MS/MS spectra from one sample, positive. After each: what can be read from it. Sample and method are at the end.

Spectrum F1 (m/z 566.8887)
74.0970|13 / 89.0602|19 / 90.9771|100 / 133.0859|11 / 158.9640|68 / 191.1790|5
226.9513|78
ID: Reads as inorganic or metal-containing ion. RT = 689 s

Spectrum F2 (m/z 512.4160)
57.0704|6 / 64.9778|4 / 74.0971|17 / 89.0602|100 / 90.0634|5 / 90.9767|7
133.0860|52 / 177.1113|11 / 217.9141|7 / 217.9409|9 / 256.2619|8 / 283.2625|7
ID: Peaks explained: 133.0860 C6H13O3+, 89.0602 C4H9O2+. Tentatively Dodecylheptaglycol, CCCCCCCCCCCCOCCOCCOCCOCCOCCOCCOCCO or a related isomer (C26H54O8, [M+NH4]+). Class: Organooxygen compounds. RT = 689 s.
Structure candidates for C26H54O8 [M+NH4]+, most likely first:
  Dodecylheptaglycol, CCCCCCCCCCCCOCCOCCOCCOCCOCCOCCOCCO (0.58)
  none of these (0.42)

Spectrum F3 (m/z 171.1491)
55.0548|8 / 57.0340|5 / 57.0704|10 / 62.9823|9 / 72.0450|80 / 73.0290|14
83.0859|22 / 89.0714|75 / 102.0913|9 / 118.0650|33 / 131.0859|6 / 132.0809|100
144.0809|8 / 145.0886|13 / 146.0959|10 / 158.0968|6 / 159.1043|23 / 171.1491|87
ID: C9H19N2O+; most likely C9H18N2O as [M+H]+. No structure assigned. RT = 690 s

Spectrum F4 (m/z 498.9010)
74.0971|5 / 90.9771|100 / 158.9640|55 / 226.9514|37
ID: Probably not a sample metabolite as such: salt cluster ion, C7H3O10F6Na6+. RT = 690 s

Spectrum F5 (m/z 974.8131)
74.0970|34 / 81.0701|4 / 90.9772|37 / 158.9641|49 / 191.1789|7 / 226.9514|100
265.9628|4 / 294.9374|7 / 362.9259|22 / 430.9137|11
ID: Probably not a sample metabolite as such: salt cluster ion, C14H10O24F6Na13+. RT = 690 s

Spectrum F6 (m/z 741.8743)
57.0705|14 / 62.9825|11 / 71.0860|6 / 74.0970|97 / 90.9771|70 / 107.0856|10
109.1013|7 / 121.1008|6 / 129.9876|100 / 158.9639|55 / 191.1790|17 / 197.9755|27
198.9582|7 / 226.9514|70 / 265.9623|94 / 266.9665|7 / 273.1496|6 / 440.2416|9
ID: Small ions: 109.1013 C8H13+, 107.0856 C8H11+, 71.0860 C5H11+. RT = 691 s

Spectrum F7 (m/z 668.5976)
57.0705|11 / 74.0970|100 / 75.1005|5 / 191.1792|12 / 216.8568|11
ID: Tentative composition C42H79NNaO3+. Another ion of the same compound would help confirm this. RT = 691 s

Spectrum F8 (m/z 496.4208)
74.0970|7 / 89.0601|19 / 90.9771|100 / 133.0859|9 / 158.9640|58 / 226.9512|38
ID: Tentative composition C26H58NO7+. Much of the strong signal is not assigned to this ion. RT = 692 s

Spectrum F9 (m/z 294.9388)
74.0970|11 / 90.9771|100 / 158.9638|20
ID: Reads as inorganic or metal-containing ion. RT = 692 s

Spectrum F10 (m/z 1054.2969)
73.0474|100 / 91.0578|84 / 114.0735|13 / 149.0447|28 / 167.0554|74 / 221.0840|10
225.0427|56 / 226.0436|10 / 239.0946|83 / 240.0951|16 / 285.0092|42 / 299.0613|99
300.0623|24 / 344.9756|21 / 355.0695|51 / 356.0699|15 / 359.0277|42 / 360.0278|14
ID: Reads as siloxane background ion. RT = 692 s

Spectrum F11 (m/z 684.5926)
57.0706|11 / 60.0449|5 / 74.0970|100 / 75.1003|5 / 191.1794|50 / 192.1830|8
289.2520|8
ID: Fragment formulas: 289.2520 C20H33O+, 191.1794 C14H23+, 57.0706 C4H9+. Tentative composition C44H78NO4+. RT = 692 s

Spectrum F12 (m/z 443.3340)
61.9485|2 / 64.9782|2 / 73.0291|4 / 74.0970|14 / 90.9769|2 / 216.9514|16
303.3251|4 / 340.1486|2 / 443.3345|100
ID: Ion formula C23H48NaO6+; adduct and structure open. Another ion of the same compound would help confirm this. RT = 692 s

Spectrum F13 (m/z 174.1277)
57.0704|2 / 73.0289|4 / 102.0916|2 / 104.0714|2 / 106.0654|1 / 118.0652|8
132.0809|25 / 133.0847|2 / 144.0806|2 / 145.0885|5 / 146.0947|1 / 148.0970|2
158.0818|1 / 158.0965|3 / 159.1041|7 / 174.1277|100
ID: Fragment formulas: 158.0965 C11H12N+, 132.0809 C9H10N+, 118.0652 C8H8N+. [M+H]+ of C12H15N, probably 2,2,4-Trimethyl-1,2-dihydroquinoline, CC1=CC(C)(C)Nc2ccccc21. Class: Quinolines and derivatives. RT = 693 s.
Structure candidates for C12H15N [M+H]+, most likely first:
  2,2,4-Trimethyl-1,2-dihydroquinoline, CC1=CC(C)(C)Nc2ccccc21 (0.85)
  none of these (0.15)

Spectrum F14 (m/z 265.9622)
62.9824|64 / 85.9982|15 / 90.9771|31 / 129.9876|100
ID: Reads as inorganic or metal-containing ion. RT = 693 s

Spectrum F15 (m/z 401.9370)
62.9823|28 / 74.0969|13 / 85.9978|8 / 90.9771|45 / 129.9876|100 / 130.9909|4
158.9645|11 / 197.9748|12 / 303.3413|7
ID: Reads as inorganic or metal-containing ion. RT = 693 s

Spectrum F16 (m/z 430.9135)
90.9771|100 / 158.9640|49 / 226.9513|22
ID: Probably not a sample metabolite as such: salt cluster ion, C6H6O12Na7+. RT = 694 s

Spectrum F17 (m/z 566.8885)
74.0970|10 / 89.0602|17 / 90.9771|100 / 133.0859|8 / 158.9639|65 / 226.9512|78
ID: Reads as inorganic or metal-containing ion. RT = 695 s

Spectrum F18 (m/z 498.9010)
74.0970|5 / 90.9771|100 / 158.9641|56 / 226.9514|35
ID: Probably not a sample metabolite as such: salt cluster ion, C7H3O10F6Na6+. RT = 695 s

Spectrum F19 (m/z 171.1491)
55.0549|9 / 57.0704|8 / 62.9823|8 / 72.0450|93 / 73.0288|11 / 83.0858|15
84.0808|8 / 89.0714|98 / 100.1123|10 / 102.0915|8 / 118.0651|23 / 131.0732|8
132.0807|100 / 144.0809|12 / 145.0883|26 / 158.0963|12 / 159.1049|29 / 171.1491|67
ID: Main product ions: 89.0714 C3H9N2O+, 72.0450 C3H6NO+. C9H19N2O+; most likely C9H18N2O as [M+H]+. No structure assigned. RT = 696 s

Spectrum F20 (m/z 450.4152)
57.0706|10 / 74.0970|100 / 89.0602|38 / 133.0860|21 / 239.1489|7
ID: Tentative composition C25H56NO5+. RT = 696 s

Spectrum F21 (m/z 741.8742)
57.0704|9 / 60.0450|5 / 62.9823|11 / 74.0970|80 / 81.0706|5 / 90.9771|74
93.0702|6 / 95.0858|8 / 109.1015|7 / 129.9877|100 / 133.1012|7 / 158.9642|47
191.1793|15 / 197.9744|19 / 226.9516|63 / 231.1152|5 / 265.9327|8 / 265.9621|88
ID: Small ions: 133.1012 C10H13+, 109.1015 C8H13+, 95.0858 C7H11+, 93.0702 C7H9+. RT = 697 s

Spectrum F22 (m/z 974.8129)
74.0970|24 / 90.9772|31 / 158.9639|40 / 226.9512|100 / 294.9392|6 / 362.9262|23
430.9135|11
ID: Probably not a sample metabolite as such: salt cluster ion, C14H10O24F6Na13+. RT = 697 s

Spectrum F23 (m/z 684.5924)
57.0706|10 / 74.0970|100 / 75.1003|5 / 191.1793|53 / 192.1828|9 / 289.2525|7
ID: Peaks explained: 289.2525 C20H33O+, 191.1793 C14H23+, 57.0706 C4H9+. Tentative composition C44H78NO4+. RT = 698 s

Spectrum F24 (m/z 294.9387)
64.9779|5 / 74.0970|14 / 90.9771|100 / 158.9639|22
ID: Reads as inorganic or metal-containing ion. RT = 698 s

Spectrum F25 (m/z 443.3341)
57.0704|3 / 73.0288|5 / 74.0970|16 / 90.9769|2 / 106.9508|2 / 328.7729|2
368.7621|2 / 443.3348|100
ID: Ion formula C23H48NaO6+; adduct and structure open. Another ion of the same compound would help confirm this. RT = 698 s

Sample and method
Source given for the study: environmental samples
MS platform: Q Exactive HF
Preparation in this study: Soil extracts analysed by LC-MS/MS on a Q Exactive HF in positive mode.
Setting: forest
Method: positive mode LC-MS/MS, Q Exactive HF
Material: forest soil
Study: Tuebingen Forest Soil Meta-Metabolome
